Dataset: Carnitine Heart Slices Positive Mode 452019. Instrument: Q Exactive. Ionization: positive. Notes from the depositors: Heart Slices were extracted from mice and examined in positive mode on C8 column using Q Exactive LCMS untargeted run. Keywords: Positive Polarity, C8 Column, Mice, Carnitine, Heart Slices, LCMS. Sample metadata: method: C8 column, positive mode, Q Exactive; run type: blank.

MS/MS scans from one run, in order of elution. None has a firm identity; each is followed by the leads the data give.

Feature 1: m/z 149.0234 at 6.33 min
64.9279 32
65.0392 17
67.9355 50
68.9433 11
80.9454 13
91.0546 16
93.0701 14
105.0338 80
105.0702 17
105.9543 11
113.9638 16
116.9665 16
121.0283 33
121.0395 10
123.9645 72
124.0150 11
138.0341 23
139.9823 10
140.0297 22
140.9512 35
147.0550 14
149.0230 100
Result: Mass differences fit CO to 121.0283, CO2 to 105.0338. Low-mass fragments fit 65.0392 C5H5+. Formula: undetermined. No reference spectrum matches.

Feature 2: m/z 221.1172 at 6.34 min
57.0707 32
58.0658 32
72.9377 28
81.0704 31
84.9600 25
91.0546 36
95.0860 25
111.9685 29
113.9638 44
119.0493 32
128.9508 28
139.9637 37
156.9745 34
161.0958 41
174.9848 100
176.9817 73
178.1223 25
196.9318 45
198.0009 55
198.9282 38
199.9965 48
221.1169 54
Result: Mass differences fit C2H4O2 to 161.0958. Best ion formula, uncertain: C13H17O3+. The call may need more than this one scan. Much of the strong signal is not assigned to this ion.

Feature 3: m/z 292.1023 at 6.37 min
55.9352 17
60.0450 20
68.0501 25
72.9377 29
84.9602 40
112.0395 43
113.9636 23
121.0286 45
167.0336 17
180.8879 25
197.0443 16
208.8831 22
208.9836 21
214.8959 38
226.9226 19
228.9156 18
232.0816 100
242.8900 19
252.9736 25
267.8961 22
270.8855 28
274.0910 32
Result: Mass differences fit C2H4O2 to 232.0816, C6H12O6 to 112.0395. C11H18NO8+; most likely C11H17NO8 as [M+H]+. No structure assigned. Much of the strong signal is not assigned to this ion.

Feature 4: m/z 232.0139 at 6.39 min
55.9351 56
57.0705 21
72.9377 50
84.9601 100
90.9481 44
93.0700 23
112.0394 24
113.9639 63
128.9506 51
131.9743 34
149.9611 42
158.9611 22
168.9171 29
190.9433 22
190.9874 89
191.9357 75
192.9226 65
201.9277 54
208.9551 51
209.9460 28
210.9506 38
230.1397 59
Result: Reads as inorganic or metal-containing ion. Confidence 0.65.

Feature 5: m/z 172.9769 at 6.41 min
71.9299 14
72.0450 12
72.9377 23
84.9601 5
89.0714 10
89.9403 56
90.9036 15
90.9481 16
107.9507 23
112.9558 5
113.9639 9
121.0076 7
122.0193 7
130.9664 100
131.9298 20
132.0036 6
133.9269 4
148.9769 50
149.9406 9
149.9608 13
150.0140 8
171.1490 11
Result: Reads as inorganic or metal-containing ion. Confidence 0.80.

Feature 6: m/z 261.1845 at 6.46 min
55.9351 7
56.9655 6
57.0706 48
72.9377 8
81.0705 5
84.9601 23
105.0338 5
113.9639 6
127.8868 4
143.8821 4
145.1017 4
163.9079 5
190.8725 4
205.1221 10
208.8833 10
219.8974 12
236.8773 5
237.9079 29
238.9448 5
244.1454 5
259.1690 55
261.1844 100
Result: Mass differences fit C4H8 to 205.1221. Best ion formula, uncertain: C17H25O2+.

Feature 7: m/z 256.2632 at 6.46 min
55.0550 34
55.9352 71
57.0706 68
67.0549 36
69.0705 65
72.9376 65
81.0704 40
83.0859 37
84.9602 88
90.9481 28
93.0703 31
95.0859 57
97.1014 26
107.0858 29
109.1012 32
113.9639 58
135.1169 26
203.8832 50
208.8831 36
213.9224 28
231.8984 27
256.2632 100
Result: Best ion formula, uncertain: C16H34NO+. Much of the strong signal is not assigned to this ion.

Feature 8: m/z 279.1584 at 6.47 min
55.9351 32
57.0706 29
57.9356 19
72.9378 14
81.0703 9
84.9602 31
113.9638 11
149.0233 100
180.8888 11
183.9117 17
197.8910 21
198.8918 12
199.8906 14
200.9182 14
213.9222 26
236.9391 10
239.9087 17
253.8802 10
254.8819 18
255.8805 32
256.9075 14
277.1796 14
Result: Fragments: 149.0233 C8H5O3+, 81.0703 C6H9+, 57.0706 C4H9+. Ion formula C16H23O4+; adduct and structure open. Much of the strong signal is not assigned to this ion.

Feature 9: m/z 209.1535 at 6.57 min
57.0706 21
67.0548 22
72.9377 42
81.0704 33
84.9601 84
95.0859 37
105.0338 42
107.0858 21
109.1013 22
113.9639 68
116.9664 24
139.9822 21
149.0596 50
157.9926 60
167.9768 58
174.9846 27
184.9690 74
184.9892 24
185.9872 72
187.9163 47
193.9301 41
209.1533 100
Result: Best ion formula, uncertain: C13H21O2+. A better scan would help confirm this. Much of the strong signal is not assigned to this ion.

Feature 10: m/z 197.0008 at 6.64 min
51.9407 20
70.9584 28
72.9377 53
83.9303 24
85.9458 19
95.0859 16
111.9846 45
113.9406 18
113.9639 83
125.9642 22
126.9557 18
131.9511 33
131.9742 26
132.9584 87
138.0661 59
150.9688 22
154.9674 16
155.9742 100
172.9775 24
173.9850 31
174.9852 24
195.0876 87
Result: Formula: undetermined. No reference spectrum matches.

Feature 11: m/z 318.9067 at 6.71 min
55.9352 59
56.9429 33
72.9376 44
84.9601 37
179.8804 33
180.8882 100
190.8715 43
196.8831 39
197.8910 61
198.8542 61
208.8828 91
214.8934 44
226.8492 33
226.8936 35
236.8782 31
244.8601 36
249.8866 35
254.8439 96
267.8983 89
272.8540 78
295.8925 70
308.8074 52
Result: Reads as inorganic or metal-containing ion. Confidence 0.80.

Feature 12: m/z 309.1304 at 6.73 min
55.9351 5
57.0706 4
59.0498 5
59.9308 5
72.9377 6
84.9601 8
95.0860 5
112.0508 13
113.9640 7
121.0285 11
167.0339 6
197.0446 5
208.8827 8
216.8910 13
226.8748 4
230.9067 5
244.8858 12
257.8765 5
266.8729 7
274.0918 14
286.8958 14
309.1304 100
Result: Low-mass fragments fit 112.0508 C4H6N3O+, 95.0860 C7H11+, 59.0498 C3H7O+. Formula: undetermined. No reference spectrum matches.

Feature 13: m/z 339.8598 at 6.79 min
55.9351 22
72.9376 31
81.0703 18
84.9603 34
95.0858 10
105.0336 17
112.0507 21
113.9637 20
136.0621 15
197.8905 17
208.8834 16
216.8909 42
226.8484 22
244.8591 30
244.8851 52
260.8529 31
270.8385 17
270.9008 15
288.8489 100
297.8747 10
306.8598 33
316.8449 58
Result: Reads as inorganic or metal-containing ion. Confidence 0.65.

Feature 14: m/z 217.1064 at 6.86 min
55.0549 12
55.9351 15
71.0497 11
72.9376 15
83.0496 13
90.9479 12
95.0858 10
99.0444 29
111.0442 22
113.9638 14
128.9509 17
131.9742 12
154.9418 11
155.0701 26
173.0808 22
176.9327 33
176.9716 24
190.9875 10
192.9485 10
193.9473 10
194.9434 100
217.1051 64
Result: Mass differences fit C6H10O4 to 71.0497, C6H10O5 to 55.0549. Low-mass fragments fit 111.0442 C6H7O2+, 99.0444 C5H7O2+, 83.0496 C5H7O+, 71.0497 C4H7O+, 55.0549 C4H7+. Formula: undetermined. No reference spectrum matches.

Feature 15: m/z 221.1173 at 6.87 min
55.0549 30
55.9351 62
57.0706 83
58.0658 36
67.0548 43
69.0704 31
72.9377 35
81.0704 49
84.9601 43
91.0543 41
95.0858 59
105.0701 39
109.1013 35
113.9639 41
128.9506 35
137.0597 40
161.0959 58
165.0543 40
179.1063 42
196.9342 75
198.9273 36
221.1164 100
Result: Mass differences fit C2H2O to 179.1063, C4H8 to 165.0543, C2H4O2 to 161.0959. Main product ions: 95.0858 C7H11+, 57.0706 C4H9+. Best ion formula, uncertain: C13H17O3+. Confidence 0.65.

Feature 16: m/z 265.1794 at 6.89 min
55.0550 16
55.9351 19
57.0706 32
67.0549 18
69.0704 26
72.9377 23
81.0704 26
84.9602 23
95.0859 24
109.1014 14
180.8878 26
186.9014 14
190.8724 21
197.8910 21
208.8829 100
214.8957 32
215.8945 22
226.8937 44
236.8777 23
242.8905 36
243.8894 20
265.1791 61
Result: Reads as inorganic or metal-containing ion. Confidence 0.80.

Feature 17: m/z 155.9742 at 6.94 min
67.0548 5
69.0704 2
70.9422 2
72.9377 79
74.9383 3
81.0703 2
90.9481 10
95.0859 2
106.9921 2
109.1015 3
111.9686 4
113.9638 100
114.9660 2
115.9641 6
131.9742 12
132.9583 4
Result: Reads as inorganic or metal-containing ion. Confidence 0.80.

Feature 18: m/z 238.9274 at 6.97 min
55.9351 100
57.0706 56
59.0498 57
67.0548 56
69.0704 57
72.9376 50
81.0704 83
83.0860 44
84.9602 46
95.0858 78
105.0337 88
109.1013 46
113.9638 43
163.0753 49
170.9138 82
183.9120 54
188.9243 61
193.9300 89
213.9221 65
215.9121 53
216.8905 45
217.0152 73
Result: Formula: undetermined. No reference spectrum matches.

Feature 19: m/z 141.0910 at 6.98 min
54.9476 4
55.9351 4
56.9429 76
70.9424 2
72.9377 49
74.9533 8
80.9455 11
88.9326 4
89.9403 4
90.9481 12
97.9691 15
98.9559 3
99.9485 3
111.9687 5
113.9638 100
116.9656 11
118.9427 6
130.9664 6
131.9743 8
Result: Reads as inorganic or metal-containing ion. Confidence 0.80.

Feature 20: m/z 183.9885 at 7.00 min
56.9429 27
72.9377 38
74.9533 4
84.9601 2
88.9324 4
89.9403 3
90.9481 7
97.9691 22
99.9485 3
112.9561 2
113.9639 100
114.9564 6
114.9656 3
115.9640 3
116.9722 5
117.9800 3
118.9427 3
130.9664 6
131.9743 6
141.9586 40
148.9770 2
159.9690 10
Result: Reads as inorganic or metal-containing ion. Confidence 0.80.

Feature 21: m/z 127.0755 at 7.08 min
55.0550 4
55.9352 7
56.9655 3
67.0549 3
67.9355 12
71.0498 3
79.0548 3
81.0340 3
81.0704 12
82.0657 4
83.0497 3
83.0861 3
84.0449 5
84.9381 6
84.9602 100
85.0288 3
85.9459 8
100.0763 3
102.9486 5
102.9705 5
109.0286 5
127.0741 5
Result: Mass differences fit CH2O2 to 81.0704. Best ion formula, uncertain: C7H11O2+. The call may need more than this one scan. Much of the strong signal is not assigned to this ion.

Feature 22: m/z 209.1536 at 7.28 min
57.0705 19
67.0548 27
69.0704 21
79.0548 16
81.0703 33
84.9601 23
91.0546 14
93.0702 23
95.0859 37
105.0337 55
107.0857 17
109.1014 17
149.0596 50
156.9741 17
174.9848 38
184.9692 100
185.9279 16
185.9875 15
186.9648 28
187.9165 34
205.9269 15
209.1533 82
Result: Best ion formula, uncertain: C13H21O2+. The call may need more than this one scan.

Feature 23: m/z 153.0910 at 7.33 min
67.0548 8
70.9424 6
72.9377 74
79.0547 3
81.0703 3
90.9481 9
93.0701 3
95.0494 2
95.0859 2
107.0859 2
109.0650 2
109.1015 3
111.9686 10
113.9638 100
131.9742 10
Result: Best ion formula, uncertain: C9H13O2+. Much of the strong signal is not assigned to this ion.

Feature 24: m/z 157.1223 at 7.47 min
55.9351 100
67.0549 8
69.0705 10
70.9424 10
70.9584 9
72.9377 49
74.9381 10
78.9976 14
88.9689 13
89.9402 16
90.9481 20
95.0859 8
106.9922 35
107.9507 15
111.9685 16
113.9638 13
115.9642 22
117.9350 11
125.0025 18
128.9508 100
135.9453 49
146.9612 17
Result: Best ion formula, uncertain: C9H17O2+. The call may need more than this one scan. Much of the strong signal is not assigned to this ion.
